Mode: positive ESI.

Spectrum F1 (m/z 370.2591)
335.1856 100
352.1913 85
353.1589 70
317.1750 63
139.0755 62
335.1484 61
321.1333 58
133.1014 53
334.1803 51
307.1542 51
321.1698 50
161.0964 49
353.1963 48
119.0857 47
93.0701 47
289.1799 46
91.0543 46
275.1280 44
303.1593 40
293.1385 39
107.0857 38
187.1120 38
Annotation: The ion is C20H36NO5+. A better scan would help confirm this. Estimated probability 0.97. Observed at 7.7 min.
Peak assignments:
- 289.1799: C18H25O3+ (loss of C2H11NO2)
- 187.1120: C13H15O+ (loss of C7H21NO4)
- 161.0964: C11H13O+
- 139.0755: C8H11O2+
- 133.1014: C10H13+
- 119.0857: C9H11+
- 107.0857: C8H11+
- 93.0701: C7H9+
- 91.0543: C7H7+

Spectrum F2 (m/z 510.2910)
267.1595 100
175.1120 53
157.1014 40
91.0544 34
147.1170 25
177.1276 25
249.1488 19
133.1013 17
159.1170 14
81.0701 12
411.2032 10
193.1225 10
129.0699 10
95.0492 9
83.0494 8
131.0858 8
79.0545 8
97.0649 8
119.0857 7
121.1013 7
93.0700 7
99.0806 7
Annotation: Ion formula probably C23H44NO11+. Estimated probability 0.75. Observed at 6.7 min.
Peak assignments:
- 267.1595: C15H23O4+
- 249.1488: C15H21O3+
- 193.1225: C12H17O2+
- 177.1276: C12H17O+
- 175.1120: C12H15O+
- 159.1170: C12H15+
- 157.1014: C12H13+
- 147.1170: C11H15+
- 133.1013: C10H13+
- 131.0858: C10H11+
- 129.0699: C10H9+
- 121.1013: C9H13+
- 119.0857: C9H11+
- 99.0806: C6H11O+
- 97.0649: C6H9O+
- 95.0492: C6H7O+
- 93.0700: C7H9+
- 91.0544: C7H7+
- 83.0494: C5H7O+
- 81.0701: C6H9+
- 79.0545: C6H7+

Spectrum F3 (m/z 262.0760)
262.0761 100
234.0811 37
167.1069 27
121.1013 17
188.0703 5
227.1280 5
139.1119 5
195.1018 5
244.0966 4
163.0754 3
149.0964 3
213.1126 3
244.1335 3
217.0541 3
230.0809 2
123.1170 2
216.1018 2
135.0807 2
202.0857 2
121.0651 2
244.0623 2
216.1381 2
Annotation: Likely metal adduct ion. Estimated probability 0.50. Observed at 6.1 min.

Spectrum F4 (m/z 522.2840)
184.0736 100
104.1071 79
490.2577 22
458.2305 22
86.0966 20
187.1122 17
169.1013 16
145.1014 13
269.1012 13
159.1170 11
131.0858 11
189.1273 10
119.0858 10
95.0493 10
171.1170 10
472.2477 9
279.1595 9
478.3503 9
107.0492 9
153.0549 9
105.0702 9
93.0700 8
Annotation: Losses from the precursor: CH4O to 490.2577. Small ions: 171.1170 C13H15+, 169.1013 C13H13+, 159.1170 C12H15+, 153.0549 C8H9O3+, 145.1014 C11H13+, 131.0858 C10H11+, 119.0858 C9H11+, 107.0492 C7H7O+, 105.0702 C8H9+, 104.1071 C5H14NO+, 95.0493 C6H7O+, 93.0700 C7H9+, 86.0966 C5H12N+. Often a marker: 104.1071 (choline); isomers are possible. Ranked ion formulas (unconfirmed): C24H45NO9P+ 0.12. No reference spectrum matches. Observed at 7.0 min.

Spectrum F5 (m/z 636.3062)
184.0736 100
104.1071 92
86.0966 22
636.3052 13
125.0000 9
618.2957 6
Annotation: Small ions: 104.1071 C5H14NO+, 86.0966 C5H12N+. Often a marker: 104.1071 (choline); isomers are possible. No confident formula. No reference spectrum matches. Observed at 8.3 min.

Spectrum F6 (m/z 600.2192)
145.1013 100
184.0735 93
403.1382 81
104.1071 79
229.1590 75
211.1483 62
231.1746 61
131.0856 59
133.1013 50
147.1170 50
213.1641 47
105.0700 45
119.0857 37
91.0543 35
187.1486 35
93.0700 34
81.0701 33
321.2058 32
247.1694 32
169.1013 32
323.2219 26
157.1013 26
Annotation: Small ions: 169.1013 C13H13+, 157.1013 C12H13+, 147.1170 C11H15+, 145.1013 C11H13+, 133.1013 C10H13+, 131.0856 C10H11+, 119.0857 C9H11+, 105.0700 C8H9+, 104.1071 C5H14NO+, 93.0700 C7H9+, 91.0543 C7H7+, 81.0701 C6H9+. Often a marker: 104.1071 (choline), 91.0543 (benzyl or tropylium); isomers are possible. Ranked ion formulas (unconfirmed): C29H34N3O11+ 0.22. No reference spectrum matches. Observed at 8.1 min.

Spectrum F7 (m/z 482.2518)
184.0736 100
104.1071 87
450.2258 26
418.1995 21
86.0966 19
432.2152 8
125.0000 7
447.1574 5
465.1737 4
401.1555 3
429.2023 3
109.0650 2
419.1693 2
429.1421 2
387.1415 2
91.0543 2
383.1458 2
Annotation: Losses from the precursor: CH4O to 450.2258. Ranked ion formulas (unconfirmed): C21H41NO9P+ 0.71; C26H37NNaO6+ 0.10. Assuming C21H41NO9P+: assigned ions: 450.2258 C20H37NO8P+, 432.2152 C20H35NO7P+, 418.1995 C19H33NO7P+, 184.0736 C5H15NO4P+, 125.0000 C2H6O4P+, 104.1071 C5H14NO+, 86.0966 C5H12N+. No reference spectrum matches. Observed at 5.7 min.

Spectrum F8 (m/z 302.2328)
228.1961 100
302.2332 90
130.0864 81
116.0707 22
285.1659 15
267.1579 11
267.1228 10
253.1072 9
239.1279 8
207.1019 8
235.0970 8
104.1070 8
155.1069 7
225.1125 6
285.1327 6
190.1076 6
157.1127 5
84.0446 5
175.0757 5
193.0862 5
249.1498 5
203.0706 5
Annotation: Likely formula C16H31NO4 ([M+H]+, ion C16H32NO4+). Estimated probability 0.77. Observed at 6.5 min.
Peak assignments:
- 302.2332: precursor
- 228.1961: C13H26NO2+ (loss of C3H6O2)
- 190.1076: C8H16NO4+ (loss of C8H16)
- 155.1069: C9H15O2+ (loss of C7H17NO2)
- 130.0864: C6H12NO2+ (loss of C10H20O2)
- 116.0707: C5H10NO2+ (loss of C11H22O2)
- 104.1070: C5H14NO+ (loss of C11H18O3)
- 84.0446: C4H6NO+

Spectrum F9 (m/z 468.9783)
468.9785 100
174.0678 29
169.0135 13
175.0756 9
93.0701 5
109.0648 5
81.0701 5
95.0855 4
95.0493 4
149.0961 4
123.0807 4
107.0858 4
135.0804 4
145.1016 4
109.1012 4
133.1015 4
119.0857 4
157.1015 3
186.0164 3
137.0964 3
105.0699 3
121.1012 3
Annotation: Small ions: 157.1015 C12H13+, 149.0961 C10H13O+, 145.1016 C11H13+, 137.0964 C9H13O+, 135.0804 C9H11O+, 133.1015 C10H13+, 123.0807 C8H11O+, 121.1012 C9H13+, 119.0857 C9H11+, 109.1012 C8H13+, 109.0648 C7H9O+, 107.0858 C8H11+, 105.0699 C8H9+, 95.0855 C7H11+, 95.0493 C6H7O+, 93.0701 C7H9+, 81.0701 C6H9+. No confident formula. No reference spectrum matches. Observed at 8.0 min.

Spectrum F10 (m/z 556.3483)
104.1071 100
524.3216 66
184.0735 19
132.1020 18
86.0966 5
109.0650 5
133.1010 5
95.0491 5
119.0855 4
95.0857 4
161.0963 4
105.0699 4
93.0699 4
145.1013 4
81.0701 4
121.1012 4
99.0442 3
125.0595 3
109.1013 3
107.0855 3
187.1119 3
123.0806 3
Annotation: Losses from the precursor: CH4O to 524.3216. Ranked ion formulas (unconfirmed): C29H50NO9+ 0.82. Assuming C29H50NO9+: fragments: 524.3216 C28H46NO8+, 161.0963 C11H13O+, 133.1010 C10H13+, 132.1020 C6H14NO2+, 119.0855 C9H11+, 109.0650 C7H9O+, 104.1071 C5H14NO+, 95.0857 C7H11+, 95.0491 C6H7O+, 86.0966 C5H12N+. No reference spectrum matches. Observed at 8.2 min.

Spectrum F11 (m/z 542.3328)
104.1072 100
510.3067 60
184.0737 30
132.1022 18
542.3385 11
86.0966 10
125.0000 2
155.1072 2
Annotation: Losses from the precursor: CH4O to 510.3067. Small ions: 132.1022 C6H14NO2+, 104.1072 C5H14NO+, 86.0966 C5H12N+. Often a marker: 104.1072 (choline); isomers are possible. No confident formula. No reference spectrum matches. Observed at 7.7 min.

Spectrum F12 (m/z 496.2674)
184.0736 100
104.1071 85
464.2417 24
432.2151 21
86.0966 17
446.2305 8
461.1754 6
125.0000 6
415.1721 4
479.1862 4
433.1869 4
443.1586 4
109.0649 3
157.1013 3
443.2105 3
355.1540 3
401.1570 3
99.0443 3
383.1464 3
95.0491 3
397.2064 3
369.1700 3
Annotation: Losses from the precursor: CH4O to 464.2417. Small ions: 104.1071 C5H14NO+, 86.0966 C5H12N+. Often a marker: 104.1071 (choline); isomers are possible. Ranked ion formulas (unconfirmed): C22H43NO9P+ 0.43; C27H39NNaO6+ 0.12. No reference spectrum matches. Observed at 6.2 min.

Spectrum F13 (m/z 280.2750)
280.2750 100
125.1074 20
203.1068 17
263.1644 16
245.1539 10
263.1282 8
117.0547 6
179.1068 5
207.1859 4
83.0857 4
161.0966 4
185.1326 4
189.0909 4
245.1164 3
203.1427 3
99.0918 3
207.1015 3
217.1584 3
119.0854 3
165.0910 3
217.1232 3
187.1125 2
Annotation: Small ions: 125.1074 C7H13N2+, 99.0918 C5H11N2+, 83.0857 C6H11+. No confident formula. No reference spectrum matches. Observed at 8.1 min.

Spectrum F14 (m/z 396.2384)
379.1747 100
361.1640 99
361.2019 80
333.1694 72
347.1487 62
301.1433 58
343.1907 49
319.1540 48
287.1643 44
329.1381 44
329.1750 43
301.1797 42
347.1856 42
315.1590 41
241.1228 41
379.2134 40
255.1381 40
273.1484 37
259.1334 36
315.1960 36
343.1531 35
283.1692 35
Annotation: Likely formula C21H30O6 ([M+NH4]+, ion C21H34NO6+). Estimated probability 0.97. Observed at 8.1 min.
Peak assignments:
- 361.2019: C21H29O5+ (loss of H2O + NH3)
- 347.1856: C20H27O5+ (loss of CH7NO)
- 343.1907: C21H27O4+ (loss of 2 H2O + NH3)
- 333.1694: C19H25O5+ (loss of C2H9NO)
- 329.1750: C20H25O4+ (loss of CH9NO2)
- 319.1540: C18H23O5+ (loss of C3H11NO)
- 315.1960: C20H27O3+ (loss of CH7NO3)
- 315.1590: C19H23O4+ (loss of C2H11NO2)
- 301.1797: C19H25O3+ (loss of C2H9NO3)
- 301.1433: C18H21O4+ (loss of C3H13NO2)
- 287.1643: C18H23O3+ (loss of C3H11NO3)
- 283.1692: C19H23O2+ (loss of C2H11NO4)

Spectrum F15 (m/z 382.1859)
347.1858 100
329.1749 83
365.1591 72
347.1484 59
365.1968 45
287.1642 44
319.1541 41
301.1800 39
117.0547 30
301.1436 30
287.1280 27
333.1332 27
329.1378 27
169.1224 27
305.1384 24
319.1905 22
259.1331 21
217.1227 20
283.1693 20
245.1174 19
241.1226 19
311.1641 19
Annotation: Likely formula C19H24O7 ([M+NH4]+, ion C19H28NO7+). Estimated probability 0.98. Observed at 7.0 min.
Peak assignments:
- 365.1591: C19H25O7+ (loss of NH3)
- 347.1484: C19H23O6+ (loss of H2O + NH3)
- 333.1332: C18H21O6+ (loss of CH7NO)
- 329.1378: C19H21O5+ (loss of 2 H2O + NH3)
- 319.1541: C18H23O5+ (loss of CH5NO2)
- 305.1384: C17H21O5+ (loss of C2H7NO2)
- 301.1436: C18H21O4+ (loss of CH7NO3)
- 287.1642: C18H23O3+ (loss of CH5NO4)
- 287.1280: C17H19O4+ (loss of C2H9NO3)
- 259.1331: C16H19O3+ (loss of C3H9NO4)
- 245.1174: C15H17O3+ (loss of C4H11NO4)
- 241.1226: C16H17O2+ (loss of C3H11NO5)
- 217.1227: C14H17O2+ (loss of C5H11NO5)
- 169.1224: C10H17O2+
- 117.0547: C5H9O3+

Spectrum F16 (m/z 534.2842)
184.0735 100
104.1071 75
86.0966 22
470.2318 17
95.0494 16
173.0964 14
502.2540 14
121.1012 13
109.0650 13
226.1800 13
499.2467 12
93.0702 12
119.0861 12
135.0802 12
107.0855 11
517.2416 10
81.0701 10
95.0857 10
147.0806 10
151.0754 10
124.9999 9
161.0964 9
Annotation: Losses from the precursor: H2O + NH3 to 499.2467. Small ions: 135.0802 C9H11O+, 121.1012 C9H13+, 119.0861 C9H11+, 109.0650 C7H9O+, 107.0855 C8H11+, 104.1071 C5H14NO+, 95.0857 C7H11+, 95.0494 C6H7O+, 93.0702 C7H9+, 86.0966 C5H12N+, 81.0701 C6H9+. Often a marker: 104.1071 (choline); isomers are possible. No confident formula. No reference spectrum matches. Observed at 7.2 min.

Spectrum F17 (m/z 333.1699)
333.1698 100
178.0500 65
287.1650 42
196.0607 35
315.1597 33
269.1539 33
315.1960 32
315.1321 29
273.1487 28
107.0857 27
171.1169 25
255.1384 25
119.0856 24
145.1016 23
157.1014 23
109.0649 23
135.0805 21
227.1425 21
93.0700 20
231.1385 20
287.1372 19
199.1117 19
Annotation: The ion is C19H25O5+. Estimated probability 0.94. Observed at 7.9 min.
Peak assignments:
- 333.1698: precursor
- 315.1597: C19H23O4+ (loss of H2O)
- 287.1650: C18H23O3+ (loss of CH2O2)
- 273.1487: C17H21O3+ (loss of C2H4O2)
- 269.1539: C18H21O2+ (loss of CH2O2 + H2O)
- 255.1384: C17H19O2+ (loss of C2H6O3)
- 231.1385: C15H19O2+ (loss of C4H6O3)
- 227.1425: C16H19O+ (loss of C3H6O4)
- 199.1117: C14H15O+ (loss of C5H10O4)
- 171.1169: C13H15+ (loss of C6H10O5)
- 157.1014: C12H13+ (loss of C7H12O5)
- 145.1016: C11H13+ (loss of C8H12O5)
- 135.0805: C9H11O+ (loss of C10H14O4)
- 119.0856: C9H11+
- 109.0649: C7H9O+
- 107.0857: C8H11+
- 93.0700: C7H9+

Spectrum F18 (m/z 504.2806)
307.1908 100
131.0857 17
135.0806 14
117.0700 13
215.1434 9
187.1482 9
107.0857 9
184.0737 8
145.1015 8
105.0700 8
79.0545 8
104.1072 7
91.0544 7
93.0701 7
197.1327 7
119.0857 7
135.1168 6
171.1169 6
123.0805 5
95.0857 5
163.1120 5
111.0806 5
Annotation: Likely formula C24H38O10 ([M+NH4]+, ion C24H42NO10+). Estimated probability 0.85. Observed at 7.2 min.
Peak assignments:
- 307.1908: C18H27O4+ (loss of C6H15NO6)
- 215.1434: C15H19O+
- 197.1327: C15H17+
- 187.1482: C14H19+
- 171.1169: C13H15+
- 163.1120: C11H15O+
- 145.1015: C11H13+
- 135.1168: C10H15+
- 135.0806: C9H11O+
- 131.0857: C10H11+
- 123.0805: C8H11O+
- 119.0857: C9H11+
- 117.0700: C9H9+
- 111.0806: C7H11O+
- 107.0857: C8H11+
- 105.0700: C8H9+
- 95.0857: C7H11+
- 93.0701: C7H9+
- 91.0544: C7H7+
- 79.0545: C6H7+

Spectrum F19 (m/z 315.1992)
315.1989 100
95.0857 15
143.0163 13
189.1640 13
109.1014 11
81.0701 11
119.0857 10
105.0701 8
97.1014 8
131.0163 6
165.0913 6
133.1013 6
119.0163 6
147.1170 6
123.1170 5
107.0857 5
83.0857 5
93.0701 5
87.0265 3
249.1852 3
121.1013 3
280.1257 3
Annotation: Ranked ion formulas (unconfirmed): C17H31O3S+ 0.51. Assuming C17H31O3S+: peaks explained: 249.1852 C16H25O2+, 189.1640 C14H21+, 165.0913 C10H13O2+, 147.1170 C11H15+, 143.0163 C6H7O2S+, 133.1013 C10H13+, 131.0163 C5H7O2S+, 123.1170 C9H15+, 121.1013 C9H13+, 119.0857 C9H11+, 119.0163 C4H7O2S+, 109.1014 C8H13+, 107.0857 C8H11+, 105.0701 C8H9+, 97.1014 C7H13+, 95.0857 C7H11+, 93.0701 C7H9+, 87.0265 C4H7S+, 83.0857 C6H11+, 81.0701 C6H9+. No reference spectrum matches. Observed at 5.7 min.

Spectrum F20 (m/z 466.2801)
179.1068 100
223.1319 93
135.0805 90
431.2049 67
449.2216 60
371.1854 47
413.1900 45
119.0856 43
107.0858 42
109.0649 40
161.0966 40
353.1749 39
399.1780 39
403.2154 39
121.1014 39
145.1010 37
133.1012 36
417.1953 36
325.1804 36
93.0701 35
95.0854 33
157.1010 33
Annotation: Likely formula C25H36O7 ([M+NH4]+, ion C25H40NO7+). Estimated probability 0.83. Observed at 8.2 min.
Peak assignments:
- 371.1854: C22H27O5+ (loss of C3H13NO2)
- 353.1749: C22H25O4+ (loss of C3H15NO3)
- 179.1068: C11H15O2+
- 161.0966: C11H13O+
- 157.1010: C12H13+
- 145.1010: C11H13+
- 135.0805: C9H11O+
- 133.1012: C10H13+
- 121.1014: C9H13+
- 119.0856: C9H11+
- 109.0649: C7H9O+
- 107.0858: C8H11+
- 95.0854: C7H11+
- 93.0701: C7H9+

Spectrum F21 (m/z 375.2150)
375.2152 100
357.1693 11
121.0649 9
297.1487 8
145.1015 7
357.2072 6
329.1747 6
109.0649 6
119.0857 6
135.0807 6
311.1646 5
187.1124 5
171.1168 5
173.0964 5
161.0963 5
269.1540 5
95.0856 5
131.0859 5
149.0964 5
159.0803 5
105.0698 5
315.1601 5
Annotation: Ion formula probably C20H32NaO5+. This ion alone may not settle the call. Estimated probability 0.58. Observed at 7.6 min.
Peak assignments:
- 375.2152: precursor
- 269.1540: C18H21O2+ (loss of C2H11NaO3)
- 187.1124: C13H15O+ (loss of C7H17NaO4)
- 173.0964: C12H13O+
- 171.1168: C13H15+
- 161.0963: C11H13O+
- 159.0803: C11H11O+
- 149.0964: C10H13O+
- 145.1015: C11H13+
- 135.0807: C9H11O+
- 131.0859: C10H11+
- 121.0649: C8H9O+
- 119.0857: C9H11+
- 109.0649: C7H9O+
- 105.0698: C8H9+
- 95.0856: C7H11+

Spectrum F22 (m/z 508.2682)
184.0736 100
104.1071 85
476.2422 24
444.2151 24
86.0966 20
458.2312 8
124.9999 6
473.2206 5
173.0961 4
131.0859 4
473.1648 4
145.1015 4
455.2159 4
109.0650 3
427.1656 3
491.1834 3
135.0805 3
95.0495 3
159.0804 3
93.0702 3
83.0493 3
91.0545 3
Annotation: Ion formula probably C23H43NO9P+. Estimated probability 0.56. Observed at 6.5 min.
Peak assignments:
- 476.2422: C22H39NO8P+ (loss of CH4O)
- 458.2312: C22H37NO7P+ (loss of CH6O2)
- 444.2151: C21H35NO7P+ (loss of C2H8O2)
- 184.0736: C5H15NO4P+
- 173.0961: C12H13O+
- 124.9999: C2H6O4P+
- 104.1071: C5H14NO+
- 86.0966: C5H12N+

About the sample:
Source given for the study: Ocean Environmental Samples
Acquired on: Q Exactive
Study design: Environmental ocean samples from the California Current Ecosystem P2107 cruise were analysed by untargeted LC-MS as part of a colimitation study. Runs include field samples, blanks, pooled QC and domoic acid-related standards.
Method: Q Exactive
Project: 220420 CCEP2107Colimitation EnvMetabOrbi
Tags: Ocean
